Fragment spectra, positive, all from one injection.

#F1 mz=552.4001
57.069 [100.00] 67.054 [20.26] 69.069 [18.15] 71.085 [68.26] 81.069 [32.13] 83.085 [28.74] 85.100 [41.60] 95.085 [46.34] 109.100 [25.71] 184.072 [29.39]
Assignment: Likely the lipid PE O-23:0 (C28H58NO7P, [M+H]+). Retention 843 s.
Peaks:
57.069: C4H9+
67.054: C5H7+
69.069: C5H9+
71.085: C5H11+
81.069: C6H9+
83.085: C6H11+
85.100: C6H13+
95.085: C7H11+
109.100: C8H13+
184.072: C5H15NO4P+

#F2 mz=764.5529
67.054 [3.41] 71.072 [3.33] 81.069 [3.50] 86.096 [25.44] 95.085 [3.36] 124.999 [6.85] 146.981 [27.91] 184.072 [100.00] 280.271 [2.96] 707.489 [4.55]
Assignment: Tentative composition C42H80NNaO7P+. Retention 844 s.
Peaks:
86.096: C5H12N+
146.981: C2H5NaO4P+

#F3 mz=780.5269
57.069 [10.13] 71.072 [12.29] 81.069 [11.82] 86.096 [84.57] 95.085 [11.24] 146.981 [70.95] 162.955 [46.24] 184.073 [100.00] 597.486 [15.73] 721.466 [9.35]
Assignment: Likely the lipid PC O-34:3 (C42H80NO7P, [M+K]+). Another ion of the same compound would help confirm this. Retention 845 s.
Peaks:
57.069: C4H9+
81.069: C6H9+
86.096: C5H12N+
95.085: C7H11+
162.955: C2H5KO4P+

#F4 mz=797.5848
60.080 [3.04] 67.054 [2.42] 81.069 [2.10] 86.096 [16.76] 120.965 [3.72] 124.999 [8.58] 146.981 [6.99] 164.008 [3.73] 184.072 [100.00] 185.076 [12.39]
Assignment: Tentative composition C45H83NO8P+. Retention 846 s.

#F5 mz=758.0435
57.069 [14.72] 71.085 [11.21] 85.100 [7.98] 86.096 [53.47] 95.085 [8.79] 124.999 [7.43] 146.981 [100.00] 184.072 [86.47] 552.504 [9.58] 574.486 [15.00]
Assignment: Fragments with one fitting formula: 95.085 C7H11+, 86.096 C5H12N+, 85.100 C6H13+, 71.085 C5H11+, 57.069 C4H9+. No formula scored well. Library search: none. Retention 846 s.

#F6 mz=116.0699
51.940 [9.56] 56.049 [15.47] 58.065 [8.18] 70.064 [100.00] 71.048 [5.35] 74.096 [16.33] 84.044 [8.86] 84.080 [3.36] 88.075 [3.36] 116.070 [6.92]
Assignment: [M+H]+ of C5H9NO2; best candidate, uncertain: Proline, O=C(O)C1CCCN1. Retention 848 s.
Candidates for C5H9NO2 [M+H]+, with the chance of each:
69% Proline, O=C(O)C1CCCN1
31% something else
Peaks:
56.049: C3H6N+ (C2H4O2 lost)
58.065: C3H8N+ (C2H2O2 lost)
70.064: C4H8N+ (CH2O2 lost)
71.048: C4H7O+ (CH3NO lost)
84.044: C4H6NO+ (CH4O lost)
116.070: C5H10NO2+ precursor

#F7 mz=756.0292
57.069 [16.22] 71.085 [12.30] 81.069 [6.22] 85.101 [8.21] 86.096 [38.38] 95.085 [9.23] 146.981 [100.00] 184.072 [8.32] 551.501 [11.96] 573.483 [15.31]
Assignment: Fragments with one fitting formula: 95.085 C7H11+, 86.096 C5H12N+, 85.101 C6H13+, 81.069 C6H9+, 71.085 C5H11+, 57.069 C4H9+. No formula scored well. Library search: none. Retention 848 s.

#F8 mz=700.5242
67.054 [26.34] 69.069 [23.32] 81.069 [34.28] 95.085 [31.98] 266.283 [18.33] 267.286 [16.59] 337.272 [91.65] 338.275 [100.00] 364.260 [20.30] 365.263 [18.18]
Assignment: Composition C39H75NO7P+; not identified further. Class: Glycerophospholipids. Retention 850 s.
Peaks:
67.054: C5H7+
69.069: C5H9+
81.069: C6H9+
95.085: C7H11+
266.283: C18H36N+
337.272: C21H37O3+

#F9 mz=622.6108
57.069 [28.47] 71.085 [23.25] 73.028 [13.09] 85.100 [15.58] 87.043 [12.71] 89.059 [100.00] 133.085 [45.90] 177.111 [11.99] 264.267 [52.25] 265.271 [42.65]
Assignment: Likely the lipid Cer 40:1;O2 (C40H79NO3, [M+H]+). Retention 852 s.
Peaks:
57.069: C4H9+
71.085: C5H11+
73.028: C3H5O2+
85.100: C6H13+
87.043: C4H7O2+
264.267: C18H34N+

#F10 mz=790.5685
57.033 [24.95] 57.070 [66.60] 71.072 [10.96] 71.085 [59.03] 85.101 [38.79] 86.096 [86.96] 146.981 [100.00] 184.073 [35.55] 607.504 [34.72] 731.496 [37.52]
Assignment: Tentatively the lipid PC O-36:4 (C44H82NO7P, [M+Na]+). Retention 853 s.
Peaks:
57.033: C3H5O+
57.070: C4H9+
71.085: C5H11+
85.101: C6H13+
86.096: C5H12N+
146.981: C2H5NaO4P+
731.496: C41H73NaO7P+ (C3H9N lost)

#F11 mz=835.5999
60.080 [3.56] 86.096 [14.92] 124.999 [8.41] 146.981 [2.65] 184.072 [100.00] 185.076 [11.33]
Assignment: Likely the lipid PC 40:6 (C48H84NO8P, [M+H]+). What was isolated is the M+1 isotope of that ion. Retention 854 s.

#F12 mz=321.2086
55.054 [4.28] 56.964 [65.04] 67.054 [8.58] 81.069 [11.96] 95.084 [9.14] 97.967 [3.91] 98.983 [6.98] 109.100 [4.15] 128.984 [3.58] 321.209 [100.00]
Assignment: Fragments with one fitting formula: 109.100 C8H13+, 95.084 C7H11+, 81.069 C6H9+, 67.054 C5H7+, 55.054 C4H7+. No formula scored well. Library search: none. Retention 854 s.

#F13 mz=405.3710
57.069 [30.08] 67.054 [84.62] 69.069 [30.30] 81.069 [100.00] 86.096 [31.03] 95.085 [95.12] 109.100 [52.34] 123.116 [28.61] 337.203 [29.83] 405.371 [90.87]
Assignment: Fragments with one fitting formula: 123.116 C9H15+, 109.100 C8H13+, 95.085 C7H11+, 86.096 C5H12N+, 81.069 C6H9+, 69.069 C5H9+, 67.054 C5H7+, 57.069 C4H9+. Often a marker: 86.096 (leucine or isoleucine immonium); isomers are possible. No formula scored well. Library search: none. Retention 855 s.

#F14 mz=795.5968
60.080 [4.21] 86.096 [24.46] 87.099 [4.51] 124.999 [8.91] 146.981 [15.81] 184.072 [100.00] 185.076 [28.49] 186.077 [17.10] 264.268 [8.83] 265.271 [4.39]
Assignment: Tentatively the lipid PE O-40:6 (C45H80NO7P, [M+NH4]+). Another ion of the same compound would help confirm this. Retention 855 s.
Peaks:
60.080: C3H10N+
86.096: C5H12N+
124.999: C2H6O4P+
184.072: C5H15NO4P+

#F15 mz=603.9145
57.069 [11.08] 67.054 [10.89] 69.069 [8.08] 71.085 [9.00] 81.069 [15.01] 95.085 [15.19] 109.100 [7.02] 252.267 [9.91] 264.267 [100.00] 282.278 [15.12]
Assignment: Fragments with one fitting formula: 109.100 C8H13+, 95.085 C7H11+, 81.069 C6H9+, 71.085 C5H11+, 69.069 C5H9+, 67.054 C5H7+, 57.069 C4H9+. No formula scored well. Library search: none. Retention 855 s.

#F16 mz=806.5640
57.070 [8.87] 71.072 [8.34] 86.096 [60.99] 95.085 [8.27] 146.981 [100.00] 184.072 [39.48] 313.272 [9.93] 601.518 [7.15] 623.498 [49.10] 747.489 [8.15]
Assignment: C44H82NNaO8P+; most likely C44H82NO8P as [M+Na]+. No structure assigned. Class: Glycerophospholipids. Retention 856 s.
Peaks:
57.070: C4H9+
86.096: C5H12N+
95.085: C7H11+
146.981: C2H5NaO4P+
313.272: C19H37O3+
747.489: C41H73NaO8P+ (C3H9N lost)

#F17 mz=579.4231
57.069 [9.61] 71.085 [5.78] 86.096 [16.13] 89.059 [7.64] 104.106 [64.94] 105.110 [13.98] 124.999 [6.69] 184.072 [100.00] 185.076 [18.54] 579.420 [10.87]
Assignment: Fragments with one fitting formula: 104.106 C5H14NO+, 89.059 C4H9O2+, 86.096 C5H12N+, 71.085 C5H11+, 57.069 C4H9+. Often a marker: 104.106 (choline); isomers are possible. No formula scored well. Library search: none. Retention 856 s.

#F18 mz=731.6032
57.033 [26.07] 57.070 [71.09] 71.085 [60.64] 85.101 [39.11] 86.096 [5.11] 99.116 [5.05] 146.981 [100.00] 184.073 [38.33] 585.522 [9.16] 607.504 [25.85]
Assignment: Composition C41H84N2O6P+; not identified further. Class: Sphingolipids. Retention 861 s.
Peaks:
57.033: C3H5O+
57.070: C4H9+
71.085: C5H11+
85.101: C6H13+
86.096: C5H12N+
99.116: C7H15+
184.073: C5H15NO4P+

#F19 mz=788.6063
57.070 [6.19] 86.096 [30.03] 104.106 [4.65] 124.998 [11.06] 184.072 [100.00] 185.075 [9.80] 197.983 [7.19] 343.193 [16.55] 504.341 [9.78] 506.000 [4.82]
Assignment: Fragments with one fitting formula: 86.096 C5H12N+, 57.070 C4H9+. No formula scored well. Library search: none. Retention 864 s.

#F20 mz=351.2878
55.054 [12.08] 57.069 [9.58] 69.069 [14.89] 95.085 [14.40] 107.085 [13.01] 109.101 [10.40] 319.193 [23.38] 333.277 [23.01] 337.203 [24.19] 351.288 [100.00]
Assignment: Composition C22H39O3+; not identified further. Retention 864 s.
Candidates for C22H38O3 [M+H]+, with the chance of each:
30% 3,4-Dimethyl-5-pentyl-2-furanundecanoic acid, CCCCCc1oc(CCCCCCCCCCC(=O)O)c(C)c1C
70% something else
Peaks:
55.054: C4H7+
57.069: C4H9+
69.069: C5H9+
95.085: C7H11+
107.085: C8H11+
109.101: C8H13+
333.277: C22H37O2+ (H2O lost)
351.288: C22H39O3+ precursor

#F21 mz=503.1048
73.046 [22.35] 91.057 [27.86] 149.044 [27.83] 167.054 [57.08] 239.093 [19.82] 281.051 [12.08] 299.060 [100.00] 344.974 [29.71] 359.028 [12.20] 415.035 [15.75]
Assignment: Fragments with one fitting formula: 149.044 C5H9O5+. No formula scored well. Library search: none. Retention 872 s.

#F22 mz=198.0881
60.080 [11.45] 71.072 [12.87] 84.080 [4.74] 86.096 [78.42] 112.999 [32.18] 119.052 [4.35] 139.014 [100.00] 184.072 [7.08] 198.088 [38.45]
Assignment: Composition C6H17NO4P+; not identified further. Retention 872 s.
Candidates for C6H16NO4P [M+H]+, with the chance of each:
30% 2-[hydroxy(methoxy)phosphoryl]oxyethyl-trimethylazanium, COP(=O)([O-])OCC[N+](C)(C)C
70% something else
Peaks:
60.080: C3H10N+
84.080: C5H10N+
86.096: C5H12N+
112.999: CH6O4P+ (C5H11N lost)
139.014: C3H8O4P+ (C3H9N lost)
184.072: C5H15NO4P+ (CH2 lost)
198.088: C6H17NO4P+ precursor

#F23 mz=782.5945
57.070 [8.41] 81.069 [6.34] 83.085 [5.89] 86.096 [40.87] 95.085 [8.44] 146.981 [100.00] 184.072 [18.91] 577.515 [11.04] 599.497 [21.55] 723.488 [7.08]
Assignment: Fragments with one fitting formula: 95.085 C7H11+, 86.096 C5H12N+, 83.085 C6H11+, 81.069 C6H9+, 57.070 C4H9+. No formula scored well. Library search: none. Retention 877 s.

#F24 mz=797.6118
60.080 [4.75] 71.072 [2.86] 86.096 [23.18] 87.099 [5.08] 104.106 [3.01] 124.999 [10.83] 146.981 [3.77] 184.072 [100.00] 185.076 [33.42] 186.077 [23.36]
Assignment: Tentative composition C45H86N2O7P+. Another ion of the same compound would help confirm this. Retention 879 s.
Peaks:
60.080: C3H10N+
86.096: C5H12N+
124.999: C2H6O4P+
184.072: C5H15NO4P+

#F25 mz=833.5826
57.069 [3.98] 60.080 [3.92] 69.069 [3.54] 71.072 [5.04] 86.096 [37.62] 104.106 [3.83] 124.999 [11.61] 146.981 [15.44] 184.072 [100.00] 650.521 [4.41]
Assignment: Composition C46H84NNaO8P+; not identified further. Class: Glycerophospholipids. What was isolated is the M+1 isotope of that ion. Retention 882 s.

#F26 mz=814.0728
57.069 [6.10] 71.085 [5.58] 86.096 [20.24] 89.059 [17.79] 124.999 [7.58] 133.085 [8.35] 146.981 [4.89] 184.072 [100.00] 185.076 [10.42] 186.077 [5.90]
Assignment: Fragments with one fitting formula: 133.085 C6H13O3+, 89.059 C4H9O2+, 86.096 C5H12N+, 71.085 C5H11+, 57.069 C4H9+. Often a marker: 89.059 (polyethylene glycol unit); isomers are possible. No formula scored well. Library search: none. Retention 884 s.

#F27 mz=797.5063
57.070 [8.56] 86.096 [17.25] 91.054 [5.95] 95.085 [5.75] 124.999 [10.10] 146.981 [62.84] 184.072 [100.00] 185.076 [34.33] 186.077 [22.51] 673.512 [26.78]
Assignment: Fragments with one fitting formula: 95.085 C7H11+, 91.054 C7H7+, 86.096 C5H12N+, 57.070 C4H9+. No formula scored well. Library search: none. Retention 885 s.

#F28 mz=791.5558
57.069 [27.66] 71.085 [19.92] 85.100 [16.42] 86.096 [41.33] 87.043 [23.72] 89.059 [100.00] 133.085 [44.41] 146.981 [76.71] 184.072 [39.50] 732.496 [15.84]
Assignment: Fragments with one fitting formula: 133.085 C6H13O3+, 89.059 C4H9O2+, 87.043 C4H7O2+, 86.096 C5H12N+, 85.100 C6H13+, 71.085 C5H11+, 57.069 C4H9+. Often a marker: 133.085 (polyethylene glycol unit), 89.059 (polyethylene glycol unit); isomers are possible. No formula scored well. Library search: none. Retention 886 s.

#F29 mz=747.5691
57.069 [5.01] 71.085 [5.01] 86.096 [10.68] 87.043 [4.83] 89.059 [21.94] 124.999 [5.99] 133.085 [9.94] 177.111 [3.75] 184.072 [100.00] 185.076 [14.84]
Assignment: Fragments with one fitting formula: 133.085 C6H13O3+, 89.059 C4H9O2+, 86.096 C5H12N+, 71.085 C5H11+, 57.069 C4H9+. Often a marker: 89.059 (polyethylene glycol unit); isomers are possible. No formula scored well. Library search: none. Retention 886 s.

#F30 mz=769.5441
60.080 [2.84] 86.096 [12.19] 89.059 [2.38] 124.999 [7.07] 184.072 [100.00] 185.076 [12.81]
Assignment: C42H78N2O8P+; most likely C42H74NO8P as [M+NH4]+. No structure assigned. Retention 887 s.
Peaks:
86.096: C5H12N+
124.999: C2H6O4P+
184.072: C5H15NO4P+

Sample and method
Organism or sample type: Homo sapiens
MS platform: Orbitrap Fusion Lumos
Sample metadata: group: suite 2 material A; method: C18 HSS T3, positive mode; material: plasma (NIST RM 8231 suite); extract: cold ethanol protein precipitation
Data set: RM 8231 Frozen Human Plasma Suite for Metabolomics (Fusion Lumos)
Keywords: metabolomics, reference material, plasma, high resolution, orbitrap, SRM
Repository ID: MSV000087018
